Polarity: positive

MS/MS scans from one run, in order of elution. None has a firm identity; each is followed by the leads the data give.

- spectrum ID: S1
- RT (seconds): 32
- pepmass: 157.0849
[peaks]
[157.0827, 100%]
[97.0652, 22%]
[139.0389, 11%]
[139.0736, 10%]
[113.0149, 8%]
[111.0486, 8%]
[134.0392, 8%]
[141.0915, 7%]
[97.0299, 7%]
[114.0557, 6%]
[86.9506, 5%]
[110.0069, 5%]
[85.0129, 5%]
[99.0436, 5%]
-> Neutral losses: H2O to 139.0736. By mass alone: 141.0915 C8H13O2+, 97.0652 C6H9O+.

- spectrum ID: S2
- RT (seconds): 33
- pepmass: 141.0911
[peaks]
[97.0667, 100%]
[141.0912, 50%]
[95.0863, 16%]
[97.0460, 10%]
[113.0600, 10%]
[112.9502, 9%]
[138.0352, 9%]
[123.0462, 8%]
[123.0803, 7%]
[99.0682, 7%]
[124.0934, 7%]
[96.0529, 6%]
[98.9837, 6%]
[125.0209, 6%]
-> The ion is C8H13O2+. A better scan would help confirm this.

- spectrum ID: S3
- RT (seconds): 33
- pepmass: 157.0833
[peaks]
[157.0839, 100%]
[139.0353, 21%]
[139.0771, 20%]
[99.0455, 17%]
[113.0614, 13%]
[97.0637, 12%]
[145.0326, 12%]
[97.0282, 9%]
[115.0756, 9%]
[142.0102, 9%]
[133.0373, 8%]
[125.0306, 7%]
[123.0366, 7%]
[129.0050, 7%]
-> Tentative composition C6H14NaO3+. This ion alone may not settle the call.

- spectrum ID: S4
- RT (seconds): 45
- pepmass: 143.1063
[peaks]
[143.1066, 100%] <C8H15O2+ (precursor)>
[125.0957, 60%] <C8H13O+ loss of H2O>
[85.0654, 17%] <C5H9O+ loss of C3H6O>
[107.0864, 15%]
[97.1016, 9%] <C7H13+ loss of CH2O2>
[126.0988, 4%]
[83.0497, 4%] <C5H7O+ loss of C3H8O>
[83.0873, 3%]
[113.0182, 1%]
[120.0343, 1%]
[81.0694, 1%]
[110.0787, 1%]
[133.0508, 1%]
[139.0214, 1%]
-> C8H15O2+; most likely C8H14O2 as [M+H]+. No structure assigned. A better scan would help confirm this.

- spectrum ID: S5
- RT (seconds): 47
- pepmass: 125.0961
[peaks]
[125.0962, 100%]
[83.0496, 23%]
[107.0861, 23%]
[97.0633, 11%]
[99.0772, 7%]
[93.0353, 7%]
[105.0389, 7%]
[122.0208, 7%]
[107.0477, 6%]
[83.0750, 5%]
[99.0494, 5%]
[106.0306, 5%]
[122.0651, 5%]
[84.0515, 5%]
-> C8H13O+; most likely C8H12O as [M+H]+. No structure assigned.

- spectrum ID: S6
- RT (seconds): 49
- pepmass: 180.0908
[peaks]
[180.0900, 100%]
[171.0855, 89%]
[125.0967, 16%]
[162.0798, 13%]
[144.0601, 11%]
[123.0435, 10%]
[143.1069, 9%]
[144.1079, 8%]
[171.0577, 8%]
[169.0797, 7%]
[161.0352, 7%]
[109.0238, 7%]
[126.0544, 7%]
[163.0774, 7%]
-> Neutral losses: H2O to 162.0798.

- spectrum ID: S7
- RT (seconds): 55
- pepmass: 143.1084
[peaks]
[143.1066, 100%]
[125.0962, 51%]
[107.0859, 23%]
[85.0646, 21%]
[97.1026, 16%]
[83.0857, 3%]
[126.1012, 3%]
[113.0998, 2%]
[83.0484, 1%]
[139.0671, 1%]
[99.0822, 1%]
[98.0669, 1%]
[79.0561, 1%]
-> Neutral losses: CH2O2 to 97.1026. By mass alone: 125.0962 C8H13O+, 85.0646 C5H9O+, 83.0857 C6H11+.

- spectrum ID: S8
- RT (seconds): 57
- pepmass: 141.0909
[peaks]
[97.0640, 100%] <C6H9O+ loss of C2H4O>
[141.0911, 64%] <C8H13O2+ (precursor)>
[118.0482, 28%]
[109.0412, 15%]
[125.0954, 14%]
[113.0975, 14%]
[127.0513, 11%]
[95.0873, 9%]
[85.0641, 9%] <C5H9O+ loss of C3H4O>
[129.0344, 7%]
[123.0847, 6%]
[98.0668, 6%]
[97.0993, 6%]
[85.0304, 5%]
-> The ion is C8H13O2+. A better scan would help confirm this.
